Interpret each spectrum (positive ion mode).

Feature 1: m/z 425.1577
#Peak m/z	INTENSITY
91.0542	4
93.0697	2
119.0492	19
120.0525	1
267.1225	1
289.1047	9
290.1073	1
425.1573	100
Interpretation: Likely formula C22H26O7 ([M+Na]+, ion C22H26NaO7+). Class: Benzene and substituted derivatives. (p = 0.84). RT = 12.7 min.
Peak formulas, by exact mass: 425.1573 precursor | 289.1047 C14H18NaO5+ | 267.1225 C14H19O5+ | 119.0492 C8H7O+ | 93.0697 C7H9+ | 91.0542 C7H7+

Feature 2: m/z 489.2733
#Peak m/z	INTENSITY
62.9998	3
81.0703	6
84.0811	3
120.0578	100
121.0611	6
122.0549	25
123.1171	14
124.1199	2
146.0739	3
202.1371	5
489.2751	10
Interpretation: Low-mass fragments fit 123.1171 C9H15+, 81.0703 C6H9+. No confident formula. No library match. RT = 12.7 min

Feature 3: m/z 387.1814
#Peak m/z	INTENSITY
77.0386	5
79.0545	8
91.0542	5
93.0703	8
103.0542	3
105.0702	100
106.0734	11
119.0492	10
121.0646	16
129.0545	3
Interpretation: Tentatively Cc1ccc(C2OC3COC(c4ccc(C)cc4)OC3C(C(O)CO)O2)cc1 (C22H26O6, [M+H]+). (p = 0.51). RT = 12.8 min.
Ranked candidates for C22H26O6 [M+H]+: 0.51 Cc1ccc(C2OC3COC(c4ccc(C)cc4)OC3C(C(O)CO)O2)cc1 | 0.05 Cc1ccc(C2OCC(C3OC(c4ccc(C)cc4)OC3C(O)CO)O2)cc1 | 0.04 Cc1ccc(C2OCC(C(O)C(O)C3COC(c4ccc(C)cc4)O3)O2)cc1 | 0.40 not listed
Peak formulas, by exact mass: 121.0646 C8H9O+ | 119.0492 C8H7O+ | 105.0702 C8H9+ | 93.0703 C7H9+ | 91.0542 C7H7+ | 79.0545 C6H7+ | 77.0386 C6H5+

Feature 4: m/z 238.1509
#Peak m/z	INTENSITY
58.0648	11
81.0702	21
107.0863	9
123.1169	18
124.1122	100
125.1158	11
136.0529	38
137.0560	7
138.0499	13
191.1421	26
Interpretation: Low-mass fragments fit 124.1122 C8H14N+, 58.0648 C3H8N+. No confident formula. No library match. RT = 12.8 min

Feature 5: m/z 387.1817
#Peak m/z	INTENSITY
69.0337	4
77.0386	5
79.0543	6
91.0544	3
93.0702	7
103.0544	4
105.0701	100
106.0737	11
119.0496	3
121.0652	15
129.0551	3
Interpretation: Tentatively Cc1ccc(C2OC3COC(c4ccc(C)cc4)OC3C(C(O)CO)O2)cc1 (C22H26O6, [M+H]+). (p = 0.51). RT = 12.9 min.
Ranked candidates for C22H26O6 [M+H]+: 0.51 Cc1ccc(C2OC3COC(c4ccc(C)cc4)OC3C(C(O)CO)O2)cc1 | 0.05 Cc1ccc(C2OCC(C3OC(c4ccc(C)cc4)OC3C(O)CO)O2)cc1 | 0.04 Cc1ccc(C2OCC(C(O)C(O)C3COC(c4ccc(C)cc4)O3)O2)cc1 | 0.40 not listed
Peak formulas, by exact mass: 121.0652 C8H9O+ | 105.0701 C8H9+ | 103.0544 C8H7+ | 93.0702 C7H9+ | 79.0543 C6H7+ | 77.0386 C6H5+

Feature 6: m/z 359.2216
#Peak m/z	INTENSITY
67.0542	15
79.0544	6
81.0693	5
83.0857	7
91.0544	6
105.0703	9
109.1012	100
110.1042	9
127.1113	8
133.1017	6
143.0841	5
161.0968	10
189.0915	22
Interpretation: Likely formula C22H30O4 ([M+H]+, ion C22H31O4+). (p = 0.73). RT = 13.0 min.
Peak formulas, by exact mass: 189.0915 C12H13O2+ | 161.0968 C11H13O+ | 133.1017 C10H13+ | 127.1113 C8H15O+ | 109.1012 C8H13+ | 105.0703 C8H9+ | 91.0544 C7H7+ | 83.0857 C6H11+ | 81.0693 C6H9+ | 79.0544 C6H7+ | 67.0542 C5H7+

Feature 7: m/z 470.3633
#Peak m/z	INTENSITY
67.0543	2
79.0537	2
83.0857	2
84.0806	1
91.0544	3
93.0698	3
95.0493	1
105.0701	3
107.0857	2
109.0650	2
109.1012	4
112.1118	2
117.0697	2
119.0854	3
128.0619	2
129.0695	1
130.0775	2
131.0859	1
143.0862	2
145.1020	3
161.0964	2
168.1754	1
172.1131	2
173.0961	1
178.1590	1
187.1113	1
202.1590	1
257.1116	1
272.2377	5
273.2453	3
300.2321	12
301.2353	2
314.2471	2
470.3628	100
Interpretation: The ion is C30H48NO3+. This scan alone may not settle the call. (p = 0.96). RT = 13.1 min.
Peak formulas, by exact mass: 470.3628 precursor | 314.2471 C21H32NO+ | 300.2321 C20H30NO+ | 273.2453 C19H31N+• | 272.2377 C19H30N+ | 202.1590 C14H20N+ | 187.1113 C13H15O+ | 178.1590 C12H20N+ | 173.0961 C12H13O+ | 172.1131 C12H14N+ | 168.1754 C11H22N+ | 161.0964 C11H13O+ | 145.1020 C11H13+ | 143.0862 C11H11+ | 131.0859 C10H11+ | 130.0775 C10H10+• | 129.0695 C10H9+ | 128.0619 C10H8+• | 119.0854 C9H11+ | 117.0697 C9H9+ | 112.1118 C7H14N+ | 109.1012 C8H13+ | 109.0650 C7H9O+ | 107.0857 C8H11+ | 105.0701 C8H9+ | 95.0493 C6H7O+ | 93.0698 C7H9+ | 91.0544 C7H7+ | 84.0806 C5H10N+ | 83.0857 C6H11+ | 79.0537 C6H7+ | 67.0543 C5H7+

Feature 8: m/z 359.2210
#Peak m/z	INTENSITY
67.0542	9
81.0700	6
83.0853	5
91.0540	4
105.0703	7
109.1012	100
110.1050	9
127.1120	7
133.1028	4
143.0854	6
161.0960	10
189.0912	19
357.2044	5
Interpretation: Likely formula C22H30O4 ([M+H]+, ion C22H31O4+). (p = 0.73). RT = 13.1 min.
Peak formulas, by exact mass: 189.0912 C12H13O2+ | 161.0960 C11H13O+ | 143.0854 C11H11+ | 127.1120 C8H15O+ | 109.1012 C8H13+ | 105.0703 C8H9+ | 91.0540 C7H7+ | 83.0853 C6H11+ | 81.0700 C6H9+ | 67.0542 C5H7+

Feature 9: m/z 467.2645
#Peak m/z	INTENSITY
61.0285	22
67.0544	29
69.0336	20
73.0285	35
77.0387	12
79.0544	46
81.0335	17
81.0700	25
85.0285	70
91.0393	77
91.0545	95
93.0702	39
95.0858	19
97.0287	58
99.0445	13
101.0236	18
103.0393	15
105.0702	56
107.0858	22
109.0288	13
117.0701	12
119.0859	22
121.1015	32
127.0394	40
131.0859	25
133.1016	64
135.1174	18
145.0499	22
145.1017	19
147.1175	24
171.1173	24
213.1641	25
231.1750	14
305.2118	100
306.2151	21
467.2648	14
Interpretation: Probably MGMG 16:4, C25H40O9, as [M+H-H2O]+. (p = 0.79). RT = 13.4 min.
Peak formulas, by exact mass: 467.2648 precursor | 305.2118 C19H29O3+ | 231.1750 C16H23O+ | 213.1641 C16H21+ | 171.1173 C13H15+ | 147.1175 C11H15+ | 145.1017 C11H13+ | 145.0499 C6H9O4+ | 135.1174 C10H15+ | 133.1016 C10H13+ | 131.0859 C10H11+ | 127.0394 C6H7O3+ | 121.1015 C9H13+ | 119.0859 C9H11+ | 117.0701 C9H9+ | 109.0288 C6H5O2+ | 107.0858 C8H11+ | 105.0702 C8H9+ | 103.0393 C4H7O3+ | 101.0236 C4H5O3+ | 99.0445 C5H7O2+ | 97.0287 C5H5O2+ | 95.0858 C7H11+ | 93.0702 C7H9+ | 91.0545 C7H7+ | 91.0393 C3H7O3+ | 85.0285 C4H5O2+ | 81.0700 C6H9+ | 81.0335 C5H5O+ | 79.0544 C6H7+ | 77.0387 C6H5+ | 73.0285 C3H5O2+ | 69.0336 C4H5O+ | 67.0544 C5H7+ | 61.0285 C2H5O2+

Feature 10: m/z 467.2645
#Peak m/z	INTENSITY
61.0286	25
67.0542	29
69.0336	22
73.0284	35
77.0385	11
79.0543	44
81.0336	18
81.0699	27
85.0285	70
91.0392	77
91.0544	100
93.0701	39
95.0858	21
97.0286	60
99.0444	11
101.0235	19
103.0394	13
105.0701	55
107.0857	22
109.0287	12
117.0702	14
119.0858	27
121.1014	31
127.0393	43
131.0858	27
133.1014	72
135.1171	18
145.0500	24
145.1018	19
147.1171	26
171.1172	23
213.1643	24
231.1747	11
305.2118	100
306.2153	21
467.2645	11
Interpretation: Probably MGMG 16:4, C25H40O9, as [M+H-H2O]+. (p = 0.79). RT = 13.4 min.
Peak formulas, by exact mass: 467.2645 precursor | 305.2118 C19H29O3+ | 231.1747 C16H23O+ | 213.1643 C16H21+ | 171.1172 C13H15+ | 147.1171 C11H15+ | 145.1018 C11H13+ | 145.0500 C6H9O4+ | 135.1171 C10H15+ | 133.1014 C10H13+ | 131.0858 C10H11+ | 127.0393 C6H7O3+ | 121.1014 C9H13+ | 119.0858 C9H11+ | 117.0702 C9H9+ | 109.0287 C6H5O2+ | 107.0857 C8H11+ | 105.0701 C8H9+ | 103.0394 C4H7O3+ | 101.0235 C4H5O3+ | 99.0444 C5H7O2+ | 97.0286 C5H5O2+ | 95.0858 C7H11+ | 93.0701 C7H9+ | 91.0544 C7H7+ | 91.0392 C3H7O3+ | 85.0285 C4H5O2+ | 81.0699 C6H9+ | 81.0336 C5H5O+ | 79.0543 C6H7+ | 77.0385 C6H5+ | 73.0284 C3H5O2+ | 69.0336 C4H5O+ | 67.0542 C5H7+ | 61.0286 C2H5O2+

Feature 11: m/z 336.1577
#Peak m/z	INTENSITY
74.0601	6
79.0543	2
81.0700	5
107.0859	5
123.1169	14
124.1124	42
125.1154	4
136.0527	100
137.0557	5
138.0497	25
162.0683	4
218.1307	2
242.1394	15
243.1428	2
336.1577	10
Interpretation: Best ion formula, uncertain: C15H27ClNO5+. (p = 0.50). RT = 13.4 min.
Ranked candidates for C15H26ClNO5 [M+H]+: 0.15 CC1(C)CC(OC(=O)CCC(=O)O)CC(C)(C)N1OCCCl (in silico) | 0.85 not listed
Peak formulas, by exact mass: 336.1577 precursor | 242.1394 C12H20NO4+ (loss of C3H7ClO) | 162.0683 C7H13ClNO+ | 136.0527 C5H11ClNO+ | 124.1124 C8H14N+ | 123.1169 C9H15+ | 107.0859 C8H11+ | 81.0700 C6H9+ | 74.0601 C3H8NO+

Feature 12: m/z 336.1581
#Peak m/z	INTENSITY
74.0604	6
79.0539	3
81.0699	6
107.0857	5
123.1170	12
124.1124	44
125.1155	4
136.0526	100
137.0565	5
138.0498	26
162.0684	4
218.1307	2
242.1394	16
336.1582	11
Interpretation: Best ion formula, uncertain: C15H27ClNO5+. (p = 0.50). RT = 13.4 min.
Ranked candidates for C15H26ClNO5 [M+H]+: 0.15 CC1(C)CC(OC(=O)CCC(=O)O)CC(C)(C)N1OCCCl (in silico) | 0.85 not listed
Peak formulas, by exact mass: 336.1582 precursor | 242.1394 C12H20NO4+ (loss of C3H7ClO) | 162.0684 C7H13ClNO+ | 136.0526 C5H11ClNO+ | 124.1124 C8H14N+ | 123.1170 C9H15+ | 107.0857 C8H11+ | 81.0699 C6H9+ | 74.0604 C3H8NO+

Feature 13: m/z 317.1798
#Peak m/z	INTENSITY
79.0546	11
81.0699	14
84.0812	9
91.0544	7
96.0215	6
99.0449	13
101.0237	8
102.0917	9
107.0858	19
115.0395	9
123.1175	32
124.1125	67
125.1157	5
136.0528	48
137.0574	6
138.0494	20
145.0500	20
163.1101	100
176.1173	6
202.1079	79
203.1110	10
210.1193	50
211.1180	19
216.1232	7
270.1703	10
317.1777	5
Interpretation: Low-mass fragments fit 124.1125 C8H14N+, 123.1175 C9H15+, 115.0395 C5H7O3+, 107.0858 C8H11+, 102.0917 C5H12NO+, 101.0237 C4H5O3+, 99.0449 C5H7O2+, 91.0544 C7H7+, 84.0812 C5H10N+, 81.0699 C6H9+, 79.0546 C6H7+. No confident formula. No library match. RT = 13.6 min

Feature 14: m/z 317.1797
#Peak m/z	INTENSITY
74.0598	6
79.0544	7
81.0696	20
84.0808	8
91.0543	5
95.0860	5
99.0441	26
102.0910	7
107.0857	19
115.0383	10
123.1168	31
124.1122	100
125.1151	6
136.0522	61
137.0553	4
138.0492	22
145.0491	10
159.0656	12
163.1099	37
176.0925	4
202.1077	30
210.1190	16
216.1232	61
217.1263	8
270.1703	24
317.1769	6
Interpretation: Low-mass fragments fit 124.1122 C8H14N+, 123.1168 C9H15+, 115.0383 C5H7O3+, 107.0857 C8H11+, 84.0808 C5H10N+, 81.0696 C6H9+, 79.0544 C6H7+, 74.0598 C3H8NO+. No confident formula. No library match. RT = 13.6 min

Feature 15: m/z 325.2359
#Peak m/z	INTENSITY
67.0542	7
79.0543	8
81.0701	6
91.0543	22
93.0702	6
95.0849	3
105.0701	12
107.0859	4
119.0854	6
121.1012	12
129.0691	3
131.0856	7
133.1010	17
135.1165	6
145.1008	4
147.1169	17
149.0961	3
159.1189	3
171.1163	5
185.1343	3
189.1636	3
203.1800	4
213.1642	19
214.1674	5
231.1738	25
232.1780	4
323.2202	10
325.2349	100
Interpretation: Low-mass fragments fit 147.1169 C11H15+, 135.1165 C10H15+, 133.1010 C10H13+, 121.1012 C9H13+, 119.0854 C9H11+, 107.0859 C8H11+, 105.0701 C8H9+, 95.0849 C7H11+, 93.0702 C7H9+, 91.0543 C7H7+, 81.0701 C6H9+, 79.0543 C6H7+, 67.0542 C5H7+. Commonly read as 91.0543 (benzyl or tropylium), though other structures fit. Formula candidates: C19H33O4+, score 0.47. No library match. RT = 13.7 min

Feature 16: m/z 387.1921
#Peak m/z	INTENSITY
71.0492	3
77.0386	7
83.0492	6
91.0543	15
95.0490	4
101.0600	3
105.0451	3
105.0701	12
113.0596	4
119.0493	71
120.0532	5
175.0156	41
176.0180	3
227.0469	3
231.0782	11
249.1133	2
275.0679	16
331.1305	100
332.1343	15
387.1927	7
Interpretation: Best ion formula, uncertain: C21H27N2O5+. This scan alone may not settle the call. (p = 0.74). RT = 13.8 min.
Peak formulas, by exact mass: 387.1927 precursor | 331.1305 C17H19N2O5+ (loss of C4H8) | 275.0679 C13H11N2O5+ | 119.0493 C8H7O+ | 113.0596 C6H9O2+ | 105.0701 C8H9+ | 95.0490 C6H7O+ | 91.0543 C7H7+ | 83.0492 C5H7O+ | 77.0386 C6H5+

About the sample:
Sample origin: Pseudo-nitzschia multistriata
Instrument: Bruker Daltonics maXis series
Medium: artificial sea water
Material: cell pellet endo-metabolites
Title: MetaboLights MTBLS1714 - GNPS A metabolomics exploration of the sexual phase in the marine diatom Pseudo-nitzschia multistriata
